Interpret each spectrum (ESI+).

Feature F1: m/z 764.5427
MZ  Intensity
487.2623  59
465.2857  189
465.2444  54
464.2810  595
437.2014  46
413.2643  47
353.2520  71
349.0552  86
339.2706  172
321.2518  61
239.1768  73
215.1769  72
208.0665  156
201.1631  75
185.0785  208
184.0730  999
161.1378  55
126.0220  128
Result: Main product ions: 339.2706 C24H35O+, 239.1768 C11H28O3P+, 201.1631 C15H21+, 184.0730 C5H15NO4P+. Ion formula probably C40H79NO10P+. Likely class: Glycerophospholipids. Retention time: 7.0 min.

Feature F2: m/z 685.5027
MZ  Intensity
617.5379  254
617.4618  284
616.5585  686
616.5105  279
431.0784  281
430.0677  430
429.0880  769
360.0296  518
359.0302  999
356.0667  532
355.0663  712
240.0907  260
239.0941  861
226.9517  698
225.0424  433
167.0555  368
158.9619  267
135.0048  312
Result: Likely siloxane background ion. A better scan would help confirm this. Retention time: 10.5 min.

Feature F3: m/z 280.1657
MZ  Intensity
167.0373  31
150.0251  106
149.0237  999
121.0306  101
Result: Ranked ion formulas (unconfirmed): C14H22N3O3+ 0.16. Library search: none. Retention time: 14.0 min.

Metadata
Source given for the study: animalia
Mass spectrometer: maXis
Preparation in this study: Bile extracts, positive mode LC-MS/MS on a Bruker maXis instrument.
Material: bile
Method: positive mode LC-MS/MS, maXis
Data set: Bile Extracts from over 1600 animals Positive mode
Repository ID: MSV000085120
